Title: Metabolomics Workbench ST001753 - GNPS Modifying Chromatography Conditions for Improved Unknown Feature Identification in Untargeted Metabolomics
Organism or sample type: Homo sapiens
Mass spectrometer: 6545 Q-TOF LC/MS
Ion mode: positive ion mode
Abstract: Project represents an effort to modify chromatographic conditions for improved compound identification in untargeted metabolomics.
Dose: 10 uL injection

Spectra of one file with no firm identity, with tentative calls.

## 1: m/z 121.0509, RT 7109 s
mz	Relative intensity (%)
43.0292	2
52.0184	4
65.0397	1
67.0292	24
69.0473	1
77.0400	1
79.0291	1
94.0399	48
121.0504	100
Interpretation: [M+H]+ of C5H4N4, probably Purine, c1ncc2nc[nH]c2n1.
Possible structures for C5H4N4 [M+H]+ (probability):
- Purine, c1ncc2nc[nH]c2n1, p=86%
- other, p=14%
Assigned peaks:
- 52.0184 = C3H2N+ (loss of C2H3N3)
- 67.0292 = C3H3N2+ (loss of C2H2N2)
- 94.0399 = C4H4N3+ (loss of HCN)
- 121.0504 = precursor

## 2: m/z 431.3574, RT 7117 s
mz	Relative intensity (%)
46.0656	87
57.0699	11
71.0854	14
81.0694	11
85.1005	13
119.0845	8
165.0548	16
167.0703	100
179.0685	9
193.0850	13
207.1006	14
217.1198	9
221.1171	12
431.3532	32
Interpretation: Fragments with one fitting formula: 85.1005 C6H13+, 81.0694 C6H9+, 71.0854 C5H11+, 57.0699 C4H9+, 46.0656 C2H8N+.

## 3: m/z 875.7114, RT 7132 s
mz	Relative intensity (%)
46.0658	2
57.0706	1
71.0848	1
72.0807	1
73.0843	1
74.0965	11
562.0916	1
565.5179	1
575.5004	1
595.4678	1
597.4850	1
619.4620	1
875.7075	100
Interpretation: Fragments with one fitting formula: 74.0965 C4H12N+, 72.0807 C4H10N+, 71.0848 C5H11+.

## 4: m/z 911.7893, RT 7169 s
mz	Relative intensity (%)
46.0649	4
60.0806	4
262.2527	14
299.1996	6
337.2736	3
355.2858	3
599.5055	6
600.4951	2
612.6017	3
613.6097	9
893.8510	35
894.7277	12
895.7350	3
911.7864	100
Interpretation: Fragments with one fitting formula: 60.0806 C3H10N+, 46.0649 C2H8N+.

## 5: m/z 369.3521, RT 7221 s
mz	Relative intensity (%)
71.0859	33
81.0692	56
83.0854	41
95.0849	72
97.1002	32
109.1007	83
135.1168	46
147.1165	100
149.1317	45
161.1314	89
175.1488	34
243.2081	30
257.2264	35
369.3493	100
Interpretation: Tentatively 5-beta-cholestan-3-beta,6-beta-diol, CC(C)CCCC(C)C1CCC2C3CC(O)C4CC(O)CCC4(C)C3CCC12C or a related isomer (C27H48O2, [M+H-2H2O]+). Class: Steroids and steroid derivatives.
Possible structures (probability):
- Cholesterol, CC(C)CCCC(C)C1CCC2C3CC=C4CC(O)CCC4(C)C3CCC12C as [M+H-H2O]+, p=30%
- 5-beta-cholestan-3-beta,6-beta-diol, CC(C)CCCC(C)C1CCC2C3CC(O)C4CC(O)CCC4(C)C3CCC12C as [M+H-2H2O]+, p=5%
- other, p=65%
Assigned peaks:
- 71.0859 = C5H11+
- 81.0692 = C6H9+
- 83.0854 = C6H11+
- 95.0849 = C7H11+
- 97.1002 = C7H13+
- 109.1007 = C8H13+
- 135.1168 = C10H15+
- 147.1165 = C11H15+
- 149.1317 = C11H17+
- 161.1314 = C12H17+
- 175.1488 = C13H19+ (loss of C14H26)
- 257.2264 = C19H29+ (loss of C8H16)
- 369.3493 = precursor

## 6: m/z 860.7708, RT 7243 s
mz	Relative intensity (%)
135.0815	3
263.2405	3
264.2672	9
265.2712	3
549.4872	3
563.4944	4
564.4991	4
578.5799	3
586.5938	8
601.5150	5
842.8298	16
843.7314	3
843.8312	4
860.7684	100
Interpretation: Best ion formula, uncertain: C54H102NO6+.

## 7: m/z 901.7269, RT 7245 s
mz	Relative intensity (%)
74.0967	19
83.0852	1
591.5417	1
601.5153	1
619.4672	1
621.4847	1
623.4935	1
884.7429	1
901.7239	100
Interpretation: Best ion formula, uncertain: C57H98NaO6+. The call may need more than this one scan.

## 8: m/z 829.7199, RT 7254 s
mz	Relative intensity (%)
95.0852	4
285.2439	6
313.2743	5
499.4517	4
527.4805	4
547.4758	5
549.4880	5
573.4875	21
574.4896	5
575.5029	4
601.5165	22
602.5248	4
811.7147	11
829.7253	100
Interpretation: Fragments with one fitting formula: 95.0852 C7H11+.

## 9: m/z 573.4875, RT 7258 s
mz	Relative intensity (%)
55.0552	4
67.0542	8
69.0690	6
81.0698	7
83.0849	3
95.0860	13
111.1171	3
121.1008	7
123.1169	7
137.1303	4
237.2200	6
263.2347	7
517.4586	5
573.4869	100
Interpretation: Fragments with one fitting formula: 123.1169 C9H15+, 121.1008 C9H13+, 111.1171 C8H15+, 95.0860 C7H11+, 83.0849 C6H11+, 81.0698 C6H9+, 67.0542 C5H7+.

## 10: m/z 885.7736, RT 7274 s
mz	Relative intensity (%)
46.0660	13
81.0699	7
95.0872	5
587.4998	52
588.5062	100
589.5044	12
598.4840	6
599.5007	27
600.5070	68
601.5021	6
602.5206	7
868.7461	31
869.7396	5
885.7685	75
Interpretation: Losses from the precursor: NH3 to 868.7461. Fragments with one fitting formula: 81.0699 C6H9+.

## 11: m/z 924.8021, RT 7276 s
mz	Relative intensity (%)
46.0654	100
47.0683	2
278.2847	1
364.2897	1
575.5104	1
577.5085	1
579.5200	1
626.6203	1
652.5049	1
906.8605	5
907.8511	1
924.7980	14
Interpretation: Best ion formula, uncertain: C59H106NO6+.

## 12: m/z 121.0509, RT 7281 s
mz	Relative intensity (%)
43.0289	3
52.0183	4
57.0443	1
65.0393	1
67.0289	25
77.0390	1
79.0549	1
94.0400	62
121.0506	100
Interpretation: [M+H]+ of C5H4N4, probably Purine, c1ncc2nc[nH]c2n1.
Possible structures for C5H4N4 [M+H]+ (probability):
- Purine, c1ncc2nc[nH]c2n1, p=86%
- other, p=14%
Assigned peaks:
- 52.0183 = C3H2N+ (loss of C2H3N3)
- 67.0289 = C3H3N2+ (loss of C2H2N2)
- 94.0400 = C4H4N3+ (loss of HCN)
- 121.0506 = precursor

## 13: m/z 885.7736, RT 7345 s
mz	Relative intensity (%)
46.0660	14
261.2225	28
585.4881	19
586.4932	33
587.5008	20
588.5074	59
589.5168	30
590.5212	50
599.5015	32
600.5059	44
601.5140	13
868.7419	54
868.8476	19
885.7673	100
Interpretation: Not annotated.

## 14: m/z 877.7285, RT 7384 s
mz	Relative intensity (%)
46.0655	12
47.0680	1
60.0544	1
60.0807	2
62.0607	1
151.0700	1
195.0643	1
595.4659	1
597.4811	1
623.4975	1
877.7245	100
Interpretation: Fragments with one fitting formula: 60.0807 C3H10N+, 46.0655 C2H8N+.

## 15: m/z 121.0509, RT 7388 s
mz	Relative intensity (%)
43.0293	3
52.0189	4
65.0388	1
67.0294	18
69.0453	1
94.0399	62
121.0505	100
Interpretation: [M+H]+ of C5H4N4, probably Purine, c1ncc2nc[nH]c2n1.
Possible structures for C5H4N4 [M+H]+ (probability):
- Purine, c1ncc2nc[nH]c2n1, p=86%
- other, p=14%
Assigned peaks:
- 52.0189 = C3H2N+ (loss of C2H3N3)
- 67.0294 = C3H3N2+ (loss of C2H2N2)
- 94.0399 = C4H4N3+ (loss of HCN)
- 121.0505 = precursor

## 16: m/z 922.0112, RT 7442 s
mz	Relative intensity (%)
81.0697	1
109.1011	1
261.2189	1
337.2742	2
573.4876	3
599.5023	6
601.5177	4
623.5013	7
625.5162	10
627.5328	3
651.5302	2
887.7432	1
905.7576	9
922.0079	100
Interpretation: Fragments with one fitting formula: 109.1011 C8H13+, 81.0697 C6H9+.

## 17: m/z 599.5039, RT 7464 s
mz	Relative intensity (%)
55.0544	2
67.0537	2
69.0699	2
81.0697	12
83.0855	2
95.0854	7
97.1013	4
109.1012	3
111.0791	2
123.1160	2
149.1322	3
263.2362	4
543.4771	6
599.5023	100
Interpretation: Best ion formula, uncertain: C39H67O4+.
Assigned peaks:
- 55.0544 = C4H7+
- 67.0537 = C5H7+
- 69.0699 = C5H9+
- 81.0697 = C6H9+
- 83.0855 = C6H11+
- 95.0854 = C7H11+
- 97.1013 = C7H13+
- 109.1012 = C8H13+
- 123.1160 = C9H15+
- 149.1322 = C11H17+
- 263.2362 = C18H31O+
- 543.4771 = C36H63O3+ (loss of C3H4O)
- 599.5023 = precursor

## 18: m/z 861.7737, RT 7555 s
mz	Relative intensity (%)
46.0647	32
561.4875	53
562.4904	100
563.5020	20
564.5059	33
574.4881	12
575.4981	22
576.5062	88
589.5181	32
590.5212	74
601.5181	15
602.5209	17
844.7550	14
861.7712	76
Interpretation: Fragments with one fitting formula: 46.0647 C2H8N+.

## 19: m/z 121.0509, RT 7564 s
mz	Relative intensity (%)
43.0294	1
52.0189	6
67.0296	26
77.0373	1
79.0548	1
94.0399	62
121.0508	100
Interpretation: [M+H]+ of C5H4N4, probably Purine, c1ncc2nc[nH]c2n1.
Possible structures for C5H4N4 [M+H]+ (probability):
- Purine, c1ncc2nc[nH]c2n1, p=86%
- other, p=14%
Assigned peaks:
- 52.0189 = C3H2N+ (loss of C2H3N3)
- 67.0296 = C3H3N2+ (loss of C2H2N2)
- 94.0399 = C4H4N3+ (loss of HCN)
- 121.0508 = precursor

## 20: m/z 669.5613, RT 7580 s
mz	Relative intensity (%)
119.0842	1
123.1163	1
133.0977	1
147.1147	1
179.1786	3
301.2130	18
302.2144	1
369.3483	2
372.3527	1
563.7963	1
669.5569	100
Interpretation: A weak lead: CE 18:3, C45H74O2, [M+Na]+.
Assigned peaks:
- 179.1786 = C13H23+
- 301.2130 = C18H30NaO2+
- 669.5569 = precursor

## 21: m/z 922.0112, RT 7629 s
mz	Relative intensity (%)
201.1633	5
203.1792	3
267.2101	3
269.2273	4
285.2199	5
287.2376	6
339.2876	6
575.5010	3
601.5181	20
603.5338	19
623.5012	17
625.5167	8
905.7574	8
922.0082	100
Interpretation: Unknown.

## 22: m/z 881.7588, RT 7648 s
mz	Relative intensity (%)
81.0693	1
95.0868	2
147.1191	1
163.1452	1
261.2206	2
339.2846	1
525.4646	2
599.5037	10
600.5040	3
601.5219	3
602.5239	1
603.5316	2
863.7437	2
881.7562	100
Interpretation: Best ion formula, uncertain: C57H101O6+.
Assigned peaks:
- 81.0693 = C6H9+
- 261.2206 = C18H29O+
- 525.4646 = C36H61O2+
- 599.5037 = C39H67O4+
- 603.5316 = C39H71O4+
- 881.7562 = precursor

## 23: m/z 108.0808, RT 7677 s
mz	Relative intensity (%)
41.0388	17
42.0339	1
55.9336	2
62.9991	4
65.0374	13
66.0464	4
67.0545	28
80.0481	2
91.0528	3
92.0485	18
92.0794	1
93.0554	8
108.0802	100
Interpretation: Best ion formula, uncertain: C7H10N+. The call may need more than this one scan.
Assigned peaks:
- 41.0388 = C3H5+ (loss of C4H5N)
- 42.0339 = C2H4N+ (loss of C5H6)
- 67.0545 = C5H7+ (loss of C2H3N)
- 92.0485 = C6H6N+ (loss of CH4)
- 108.0802 = precursor

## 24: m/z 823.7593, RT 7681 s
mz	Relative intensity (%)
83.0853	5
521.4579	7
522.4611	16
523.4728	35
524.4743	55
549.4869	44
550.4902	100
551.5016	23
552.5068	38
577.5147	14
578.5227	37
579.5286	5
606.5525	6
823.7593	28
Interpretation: Best ion formula, uncertain: C51H100NO6+. The selected precursor is its M+1 isotope peak.

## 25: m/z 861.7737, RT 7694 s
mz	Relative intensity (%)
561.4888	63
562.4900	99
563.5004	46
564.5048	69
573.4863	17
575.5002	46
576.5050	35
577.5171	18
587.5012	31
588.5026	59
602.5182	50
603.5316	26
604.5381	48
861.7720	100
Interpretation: The ion is C54H102NO6+. The selected precursor is its M+1 isotope peak.

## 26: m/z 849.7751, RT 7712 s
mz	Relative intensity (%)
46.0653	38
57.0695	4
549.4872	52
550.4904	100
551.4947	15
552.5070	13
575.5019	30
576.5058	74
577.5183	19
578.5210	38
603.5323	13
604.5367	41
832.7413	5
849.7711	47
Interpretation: The ion is C53H102NO6+. The selected precursor is its M+1 isotope peak.

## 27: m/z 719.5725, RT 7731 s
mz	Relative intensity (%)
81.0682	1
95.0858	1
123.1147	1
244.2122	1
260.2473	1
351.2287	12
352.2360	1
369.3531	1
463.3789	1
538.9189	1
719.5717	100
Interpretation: Probably CE 22:6, C49H76O2, as [M+Na]+.
Assigned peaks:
- 95.0858 = C7H11+
- 351.2287 = C22H32NaO2+
- 719.5717 = precursor

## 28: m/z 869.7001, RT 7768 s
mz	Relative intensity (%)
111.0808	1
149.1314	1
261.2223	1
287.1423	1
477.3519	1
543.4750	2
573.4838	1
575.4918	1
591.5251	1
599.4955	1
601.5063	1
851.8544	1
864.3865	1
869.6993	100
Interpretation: The ion is C53H98KO6+. This ion alone may not settle the call.

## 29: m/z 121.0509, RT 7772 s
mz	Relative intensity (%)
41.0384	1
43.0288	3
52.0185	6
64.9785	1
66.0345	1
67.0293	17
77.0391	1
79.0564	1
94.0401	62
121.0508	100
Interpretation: [M+H]+ of C5H4N4, probably Purine, c1ncc2nc[nH]c2n1.
Possible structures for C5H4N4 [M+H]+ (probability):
- Purine, c1ncc2nc[nH]c2n1, p=86%
- other, p=14%
Assigned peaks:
- 52.0185 = C3H2N+ (loss of C2H3N3)
- 67.0293 = C3H3N2+ (loss of C2H2N2)
- 94.0401 = C4H4N3+ (loss of HCN)
- 121.0508 = precursor
